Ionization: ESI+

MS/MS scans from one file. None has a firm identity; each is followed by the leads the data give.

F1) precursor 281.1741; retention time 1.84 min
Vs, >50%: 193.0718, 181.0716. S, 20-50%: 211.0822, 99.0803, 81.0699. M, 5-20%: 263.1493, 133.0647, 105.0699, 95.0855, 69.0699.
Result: Ion formula probably C16H25O4+. Some main peaks are unassigned, so the spectrum may be mixed.

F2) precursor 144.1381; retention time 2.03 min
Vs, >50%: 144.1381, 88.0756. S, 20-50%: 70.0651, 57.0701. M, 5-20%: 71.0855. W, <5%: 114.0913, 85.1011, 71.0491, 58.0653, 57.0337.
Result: Tentatively Valnoctamide, CCC(C)C(CC)C(N)=O (C8H17NO, [M+H]+). Likely class: Fatty Acyls.
Annotated peaks: m/z 57.0701 C4H9+ loss of C4H9NO; m/z 70.0651 C4H8N+ loss of C4H10O; m/z 71.0491 C4H7O+ loss of C4H11N; m/z 71.0855 C5H11+ loss of C3H7NO; m/z 88.0756 C4H10NO+ loss of C4H8; m/z 114.0913 C6H12NO+ loss of C2H6; m/z 144.1381 C8H18NO+ precursor
Chance of each structure for C8H17NO [M+H]+: 0.61 Valnoctamide, CCC(C)C(CC)C(N)=O; 0.04 1-tert-butylpyrrolidin-3-ol, CC(C)(C)N1CCC(O)C1; 0.35 other

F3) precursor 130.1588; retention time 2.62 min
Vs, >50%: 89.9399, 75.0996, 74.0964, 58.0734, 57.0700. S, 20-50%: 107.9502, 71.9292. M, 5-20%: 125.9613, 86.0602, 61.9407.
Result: Composition C8H20N+; not identified further. Some main peaks are unassigned, so the spectrum may be mixed.

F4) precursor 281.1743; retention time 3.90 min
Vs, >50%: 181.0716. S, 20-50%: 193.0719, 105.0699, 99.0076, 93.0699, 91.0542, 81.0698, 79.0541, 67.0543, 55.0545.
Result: C16H25O4+; most likely C16H24O4 as [M+H]+. No structure assigned.
Annotated peaks: m/z 55.0545 C4H7+; m/z 67.0543 C5H7+; m/z 79.0541 C6H7+; m/z 81.0698 C6H9+; m/z 91.0542 C7H7+; m/z 93.0699 C7H9+; m/z 99.0076 C4H3O3+; m/z 105.0699 C8H9+
Chance of each structure for C16H24O4 [M+H]+: 0.25 CC1CCCC=CC2CC(O)CC2C(O)C=CC(=O)O1; 0.75 other

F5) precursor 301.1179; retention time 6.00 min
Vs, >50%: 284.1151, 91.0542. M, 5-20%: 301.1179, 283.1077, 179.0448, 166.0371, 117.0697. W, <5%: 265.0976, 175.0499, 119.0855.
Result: Tentatively NPPB, O=C(O)c1cc([N+](=O)[O-])ccc1NCCCc1ccccc1 (C16H16N2O4, [M+H]+).
Annotated peaks: m/z 91.0542 C7H7+; m/z 117.0697 C9H9+; m/z 119.0855 C9H11+; m/z 166.0371 C7H6N2O3+•; m/z 179.0448 C8H7N2O3+; m/z 283.1077 C16H15N2O3+ loss of H2O; m/z 284.1151 C16H16N2O3+•; m/z 301.1179 C16H17N2O4+ precursor
Chance of each structure for C16H16N2O4 [M+H]+: 0.68 NPPB, O=C(O)c1cc([N+](=O)[O-])ccc1NCCCc1ccccc1; 0.07 O=[N+]([O-])c1cc2c(cc1NCCCc1ccccc1)OCO2 (in silico); 0.25 other
